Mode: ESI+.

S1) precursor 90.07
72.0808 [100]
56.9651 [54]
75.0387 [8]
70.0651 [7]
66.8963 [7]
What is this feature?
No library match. No confident formula. By mass alone: 70.0651 C4H8N+. Elutes at 1260 s.

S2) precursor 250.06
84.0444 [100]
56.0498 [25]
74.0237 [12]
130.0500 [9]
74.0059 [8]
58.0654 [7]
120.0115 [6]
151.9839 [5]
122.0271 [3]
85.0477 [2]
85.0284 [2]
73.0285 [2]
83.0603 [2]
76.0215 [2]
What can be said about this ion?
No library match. No confident formula. By mass alone: 130.0500 C5H8NO3+, 84.0444 C4H6NO+, 74.0237 C2H4NO2+, 58.0654 C3H8N+, 56.0498 C3H6N+. Often a marker: 84.0444 (glutamate or glutamine fragment); isomers are possible. Elutes at 1260 s.

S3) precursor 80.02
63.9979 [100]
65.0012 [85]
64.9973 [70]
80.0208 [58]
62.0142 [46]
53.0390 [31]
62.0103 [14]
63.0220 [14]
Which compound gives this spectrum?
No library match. No confident formula. Elutes at 1262 s.

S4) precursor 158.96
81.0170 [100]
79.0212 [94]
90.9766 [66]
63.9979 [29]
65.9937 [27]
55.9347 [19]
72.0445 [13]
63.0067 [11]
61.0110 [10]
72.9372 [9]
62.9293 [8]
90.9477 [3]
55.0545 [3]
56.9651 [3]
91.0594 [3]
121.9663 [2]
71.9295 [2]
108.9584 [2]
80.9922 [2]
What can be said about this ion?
Reads as inorganic or metal-containing ion. A better scan would help confirm this. Confidence 0.78. Elutes at 1263 s.

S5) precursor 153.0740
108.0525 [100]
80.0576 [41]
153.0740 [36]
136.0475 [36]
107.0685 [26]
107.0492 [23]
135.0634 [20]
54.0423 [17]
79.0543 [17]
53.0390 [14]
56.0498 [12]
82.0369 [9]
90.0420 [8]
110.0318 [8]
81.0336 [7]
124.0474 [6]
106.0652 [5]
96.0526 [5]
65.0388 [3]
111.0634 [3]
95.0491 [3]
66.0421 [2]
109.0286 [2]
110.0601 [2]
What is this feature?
Tentative composition C8H10NO2+. What was isolated is the M+1 isotope of that ion. Elutes at 1265 s.

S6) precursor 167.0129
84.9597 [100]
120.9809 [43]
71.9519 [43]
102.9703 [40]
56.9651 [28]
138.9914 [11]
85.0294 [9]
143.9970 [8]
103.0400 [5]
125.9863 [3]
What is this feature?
Reads as calcium adduct ion (CaC5H7N2O2+). Confidence 0.75. Elutes at 1266 s.

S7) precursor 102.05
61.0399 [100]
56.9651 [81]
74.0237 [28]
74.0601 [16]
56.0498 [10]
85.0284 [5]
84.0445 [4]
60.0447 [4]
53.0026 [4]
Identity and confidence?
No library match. No confident formula. Elutes at 1266 s.

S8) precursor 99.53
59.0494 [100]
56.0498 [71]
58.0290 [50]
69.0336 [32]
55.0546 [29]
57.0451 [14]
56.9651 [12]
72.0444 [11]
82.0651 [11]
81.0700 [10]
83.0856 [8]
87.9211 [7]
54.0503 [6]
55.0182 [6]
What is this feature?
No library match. No confident formula. Elutes at 1267 s.

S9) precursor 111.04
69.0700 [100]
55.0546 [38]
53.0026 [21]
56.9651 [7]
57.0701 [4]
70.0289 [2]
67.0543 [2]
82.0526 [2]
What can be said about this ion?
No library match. No confident formula. Elutes at 1268 s.

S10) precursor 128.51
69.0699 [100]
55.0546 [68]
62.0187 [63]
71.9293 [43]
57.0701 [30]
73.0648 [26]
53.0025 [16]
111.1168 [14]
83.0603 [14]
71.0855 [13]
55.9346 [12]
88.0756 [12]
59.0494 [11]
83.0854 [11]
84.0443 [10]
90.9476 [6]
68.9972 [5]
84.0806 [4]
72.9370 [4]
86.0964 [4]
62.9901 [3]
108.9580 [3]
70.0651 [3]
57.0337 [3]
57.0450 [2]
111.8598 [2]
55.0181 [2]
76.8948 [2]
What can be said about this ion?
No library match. No confident formula. Elutes at 1268 s.

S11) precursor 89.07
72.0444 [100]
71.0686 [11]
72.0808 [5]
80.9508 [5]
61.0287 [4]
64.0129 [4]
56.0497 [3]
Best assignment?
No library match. No confident formula. By mass alone: 72.0444 C3H6NO+. Elutes at 1270 s.

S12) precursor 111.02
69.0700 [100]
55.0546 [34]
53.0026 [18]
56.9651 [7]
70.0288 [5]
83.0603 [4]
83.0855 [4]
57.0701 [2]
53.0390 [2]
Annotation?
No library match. No confident formula. Elutes at 1279 s.

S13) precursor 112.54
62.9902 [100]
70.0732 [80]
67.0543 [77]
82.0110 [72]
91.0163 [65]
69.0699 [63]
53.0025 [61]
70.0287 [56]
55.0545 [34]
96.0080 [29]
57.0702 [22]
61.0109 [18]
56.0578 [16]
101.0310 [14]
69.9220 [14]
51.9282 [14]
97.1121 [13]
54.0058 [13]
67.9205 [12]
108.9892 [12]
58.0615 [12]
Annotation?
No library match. No confident formula. Elutes at 1279 s.

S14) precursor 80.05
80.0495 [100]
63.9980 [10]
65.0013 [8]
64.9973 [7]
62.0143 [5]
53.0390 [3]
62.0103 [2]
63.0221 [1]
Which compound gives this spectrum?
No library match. No confident formula. By mass alone: 53.0390 C4H5+. Elutes at 1280 s.

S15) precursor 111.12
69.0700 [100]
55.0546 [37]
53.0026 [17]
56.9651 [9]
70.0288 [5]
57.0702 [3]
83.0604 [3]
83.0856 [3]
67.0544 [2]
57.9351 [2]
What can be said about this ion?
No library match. No confident formula. Elutes at 1280 s.

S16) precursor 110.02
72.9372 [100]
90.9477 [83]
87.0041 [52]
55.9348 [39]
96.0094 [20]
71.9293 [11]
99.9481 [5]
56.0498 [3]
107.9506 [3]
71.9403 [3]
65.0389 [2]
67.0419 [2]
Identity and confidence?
Reads as inorganic or metal-containing ion. Confidence 0.80. Elutes at 1282 s.

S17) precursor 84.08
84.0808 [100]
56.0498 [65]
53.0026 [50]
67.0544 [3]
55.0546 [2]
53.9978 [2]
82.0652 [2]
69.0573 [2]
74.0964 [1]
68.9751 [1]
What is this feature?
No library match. No confident formula. By mass alone: 67.0544 C5H7+, 56.0498 C3H6N+. Elutes at 1283 s.

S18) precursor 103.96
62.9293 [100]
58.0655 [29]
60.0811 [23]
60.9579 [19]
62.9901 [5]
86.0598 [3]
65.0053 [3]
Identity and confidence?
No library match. No confident formula. Elutes at 1284 s.

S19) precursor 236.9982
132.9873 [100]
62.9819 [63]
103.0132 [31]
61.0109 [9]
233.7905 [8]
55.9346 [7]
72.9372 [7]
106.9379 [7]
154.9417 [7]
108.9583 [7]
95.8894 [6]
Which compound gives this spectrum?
Reads as inorganic or metal-containing ion. Confidence 0.80. Elutes at 1286 s.

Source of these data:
Instrument: Q Exactive
Method: MS/MS fragmentation, positive mode
Run type: standard
Material: metabolite standard mixture 3 (sugars, organic acids, phosphates, nucleotides)
Title: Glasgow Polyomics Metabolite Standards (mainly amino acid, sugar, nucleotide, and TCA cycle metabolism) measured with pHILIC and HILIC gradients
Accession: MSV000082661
